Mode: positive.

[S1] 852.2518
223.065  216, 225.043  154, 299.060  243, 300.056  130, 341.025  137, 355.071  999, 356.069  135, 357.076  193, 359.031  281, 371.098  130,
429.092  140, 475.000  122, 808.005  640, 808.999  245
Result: Best ion formula, uncertain: C44H44NaO16+. What was isolated is the M+1 isotope of that ion. RT = 11.2 min

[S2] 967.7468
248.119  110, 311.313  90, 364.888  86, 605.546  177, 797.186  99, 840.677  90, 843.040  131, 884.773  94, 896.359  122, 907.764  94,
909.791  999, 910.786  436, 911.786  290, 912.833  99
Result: Best ion formula, uncertain: C55H104N2O9P+. Much of the strong signal is not assigned to this ion. RT = 11.2 min

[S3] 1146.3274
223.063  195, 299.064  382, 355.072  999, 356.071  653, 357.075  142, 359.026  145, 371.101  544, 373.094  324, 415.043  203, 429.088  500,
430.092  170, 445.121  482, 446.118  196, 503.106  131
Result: Reads as siloxane background ion. RT = 11.3 min

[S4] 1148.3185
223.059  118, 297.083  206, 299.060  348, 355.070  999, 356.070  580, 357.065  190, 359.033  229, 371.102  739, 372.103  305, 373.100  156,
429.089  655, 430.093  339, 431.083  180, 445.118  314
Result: Reads as siloxane background ion. RT = 11.3 min

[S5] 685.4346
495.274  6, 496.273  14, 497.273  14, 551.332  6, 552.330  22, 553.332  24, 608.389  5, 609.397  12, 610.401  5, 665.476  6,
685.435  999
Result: Best ion formula, uncertain: C42H63NaO4P+. Another ion of the same compound would help confirm this. RT = 11.3 min

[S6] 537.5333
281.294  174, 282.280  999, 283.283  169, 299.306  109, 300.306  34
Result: [M+H]+ of C34H68N2O2; a weak lead is N-[2-(hexadecanoylamino)ethyl]hexadecanamide, CCCCCCCCCCCCCCCC(=O)NCCNC(=O)CCCCCCCCCCCCCCC or something close to it. Class: Fatty Acyls. RT = 11.3 min.
Ranked candidates for C34H68N2O2 [M+H]+: N-[2-(hexadecanoylamino)ethyl]hexadecanamide, CCCCCCCCCCCCCCCC(=O)NCCNC(=O)CCCCCCCCCCCCCCC: 0.68; none of these: 0.32
Assigned peaks: 299.306 C18H39N2O+; 282.280 C18H36NO+; 281.294 C18H37N2+

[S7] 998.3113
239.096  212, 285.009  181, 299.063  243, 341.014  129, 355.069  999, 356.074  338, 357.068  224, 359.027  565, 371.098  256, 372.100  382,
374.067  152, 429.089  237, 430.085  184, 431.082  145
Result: Reads as siloxane background ion. This scan alone may not settle the call. RT = 11.5 min

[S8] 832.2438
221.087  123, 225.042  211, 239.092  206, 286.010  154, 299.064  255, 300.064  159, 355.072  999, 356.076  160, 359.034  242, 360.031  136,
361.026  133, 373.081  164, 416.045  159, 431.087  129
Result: Reads as siloxane background ion. This scan alone may not settle the call. RT = 11.5 min

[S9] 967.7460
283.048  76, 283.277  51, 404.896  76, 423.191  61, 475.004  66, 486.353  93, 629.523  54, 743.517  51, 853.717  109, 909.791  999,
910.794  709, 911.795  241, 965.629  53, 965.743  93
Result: Best ion formula, uncertain: C55H104N2O9P+. Much of the strong signal is not assigned to this ion. RT = 11.5 min

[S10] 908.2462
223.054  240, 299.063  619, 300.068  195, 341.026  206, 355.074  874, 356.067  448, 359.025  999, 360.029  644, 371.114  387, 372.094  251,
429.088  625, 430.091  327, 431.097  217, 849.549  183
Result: Reads as siloxane background ion. This scan alone may not settle the call. RT = 11.7 min

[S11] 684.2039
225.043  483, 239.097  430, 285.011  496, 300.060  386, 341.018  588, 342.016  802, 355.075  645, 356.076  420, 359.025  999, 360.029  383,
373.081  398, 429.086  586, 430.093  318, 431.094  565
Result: Reads as siloxane background ion. RT = 11.8 min

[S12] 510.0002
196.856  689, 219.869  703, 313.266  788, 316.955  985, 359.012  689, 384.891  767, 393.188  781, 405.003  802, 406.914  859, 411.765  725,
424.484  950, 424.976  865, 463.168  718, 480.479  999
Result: Reads as inorganic or metal-containing ion. RT = 12.2 min

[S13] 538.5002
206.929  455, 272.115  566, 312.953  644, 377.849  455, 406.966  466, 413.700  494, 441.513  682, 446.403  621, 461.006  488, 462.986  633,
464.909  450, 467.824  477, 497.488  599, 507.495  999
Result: Reads as inorganic or metal-containing ion. RT = 12.2 min

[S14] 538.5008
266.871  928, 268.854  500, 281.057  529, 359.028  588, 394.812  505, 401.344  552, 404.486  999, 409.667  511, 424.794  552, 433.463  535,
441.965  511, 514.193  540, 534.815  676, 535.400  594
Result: Reads as inorganic or metal-containing ion. RT = 12.2 min

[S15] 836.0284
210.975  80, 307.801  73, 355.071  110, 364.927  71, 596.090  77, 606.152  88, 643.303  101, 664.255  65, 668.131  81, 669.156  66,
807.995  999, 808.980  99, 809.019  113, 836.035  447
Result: Mass differences fit HCN to 809.019, C2H4 to 807.995. RT = 12.4 min

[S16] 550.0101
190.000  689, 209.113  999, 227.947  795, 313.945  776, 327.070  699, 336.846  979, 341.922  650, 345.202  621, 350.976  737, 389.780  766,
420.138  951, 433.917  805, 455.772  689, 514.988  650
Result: Reads as inorganic or metal-containing ion. RT = 12.8 min

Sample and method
Acquired on: maXis
Sample: run type: blank; method: C18 reversed phase, ESI, maXis Q-TOF
Title: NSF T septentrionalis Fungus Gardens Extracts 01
